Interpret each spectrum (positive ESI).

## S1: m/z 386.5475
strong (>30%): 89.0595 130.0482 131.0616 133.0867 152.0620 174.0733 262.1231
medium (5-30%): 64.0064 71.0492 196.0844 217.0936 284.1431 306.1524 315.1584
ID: Not annotated. It comes off at 11.4 min.

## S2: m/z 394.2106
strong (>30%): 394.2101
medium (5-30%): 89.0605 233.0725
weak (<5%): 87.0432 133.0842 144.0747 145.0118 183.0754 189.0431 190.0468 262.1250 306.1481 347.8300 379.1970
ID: No confident match or formula. It comes off at 11.5 min.

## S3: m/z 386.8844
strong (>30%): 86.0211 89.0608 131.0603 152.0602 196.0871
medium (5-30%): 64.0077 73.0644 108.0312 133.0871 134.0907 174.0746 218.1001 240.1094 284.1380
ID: Not annotated. It comes off at 11.5 min.

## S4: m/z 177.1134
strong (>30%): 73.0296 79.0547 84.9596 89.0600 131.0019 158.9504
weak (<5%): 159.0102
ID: Tentative composition C8H17O4+. It comes off at 11.5 min.
Annotated peaks: 89.0600 C4H9O2+ loss of C4H8O2; 79.0547 C6H7+ loss of C2H10O4; 73.0296 C3H5O2+

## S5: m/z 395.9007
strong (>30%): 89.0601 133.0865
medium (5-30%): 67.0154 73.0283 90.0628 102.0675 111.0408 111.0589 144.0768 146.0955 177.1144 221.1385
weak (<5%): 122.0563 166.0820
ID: Unassigned. It comes off at 11.5 min.

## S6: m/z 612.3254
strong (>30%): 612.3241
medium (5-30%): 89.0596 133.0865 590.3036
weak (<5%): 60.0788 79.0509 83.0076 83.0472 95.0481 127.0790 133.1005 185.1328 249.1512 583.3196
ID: No confident match or formula. It comes off at 11.6 min.

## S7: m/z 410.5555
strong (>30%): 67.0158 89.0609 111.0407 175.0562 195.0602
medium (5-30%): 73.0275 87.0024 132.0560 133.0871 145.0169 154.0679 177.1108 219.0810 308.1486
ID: Unknown. It comes off at 11.6 min.

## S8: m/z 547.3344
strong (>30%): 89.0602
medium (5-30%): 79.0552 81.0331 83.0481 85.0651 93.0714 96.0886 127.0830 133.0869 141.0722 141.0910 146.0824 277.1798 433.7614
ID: Likely dodecaethylene glycol, OCCOCCOCCOCCOCCOCCOCCOCCOCCOCCOCCOCCO (C24H50O13, [M+H]+). It comes off at 11.6 min.
Annotated peaks: 277.1798 C17H25O3+; 141.0910 C8H13O2+; 133.0869 C6H13O3+ from *CCOCCOCCO; 89.0602 C4H9O2+ from *CCOCCO; 85.0651 C5H9O+; 83.0481 C5H7O+; 81.0331 C5H5O+; 79.0552 C6H7+
Chance of each structure for C24H50O13 [M+H]+: 79% dodecaethylene glycol, OCCOCCOCCOCCOCCOCCOCCOCCOCCOCCOCCOCCO; 21% something else

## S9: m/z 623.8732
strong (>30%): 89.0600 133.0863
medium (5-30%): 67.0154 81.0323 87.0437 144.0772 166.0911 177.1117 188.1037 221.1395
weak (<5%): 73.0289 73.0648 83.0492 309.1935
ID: Not annotated. It comes off at 11.6 min.

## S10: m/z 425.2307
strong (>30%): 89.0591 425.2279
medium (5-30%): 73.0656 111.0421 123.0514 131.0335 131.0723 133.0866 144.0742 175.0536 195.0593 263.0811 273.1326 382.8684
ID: No annotation. It comes off at 11.7 min.

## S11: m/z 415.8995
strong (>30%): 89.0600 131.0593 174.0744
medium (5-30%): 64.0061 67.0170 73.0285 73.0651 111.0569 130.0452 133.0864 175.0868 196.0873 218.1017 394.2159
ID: No confident match or formula. It comes off at 11.7 min.

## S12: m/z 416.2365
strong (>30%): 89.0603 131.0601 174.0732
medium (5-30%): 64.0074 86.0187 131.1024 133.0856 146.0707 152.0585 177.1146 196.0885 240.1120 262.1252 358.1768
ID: Not annotated. It comes off at 11.7 min.

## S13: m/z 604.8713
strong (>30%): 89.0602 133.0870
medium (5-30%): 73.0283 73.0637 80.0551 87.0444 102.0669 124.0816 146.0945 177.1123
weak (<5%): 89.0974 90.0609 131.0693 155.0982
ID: No confident match or formula. It comes off at 11.7 min.

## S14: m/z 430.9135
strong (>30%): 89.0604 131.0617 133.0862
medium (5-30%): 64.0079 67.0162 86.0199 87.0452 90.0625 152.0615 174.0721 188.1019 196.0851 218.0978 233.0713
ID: No annotation. It comes off at 11.8 min.

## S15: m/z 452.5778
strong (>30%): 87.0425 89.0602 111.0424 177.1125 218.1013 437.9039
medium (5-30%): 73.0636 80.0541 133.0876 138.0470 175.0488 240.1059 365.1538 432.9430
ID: No annotation. It comes off at 11.8 min.

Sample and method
Sample origin: Mus musculus
Mass spectrometer: 6545 Q-TOF LC/MS
Latitude and longitude as deposited: 40.00 N, 83.02 W
Extract: chloroform-methanol-water (1:3:1)
Health: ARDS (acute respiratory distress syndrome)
Material: bronchoalveolar lavage fluid
Treatment: LPS, no vesicle treatment
Project: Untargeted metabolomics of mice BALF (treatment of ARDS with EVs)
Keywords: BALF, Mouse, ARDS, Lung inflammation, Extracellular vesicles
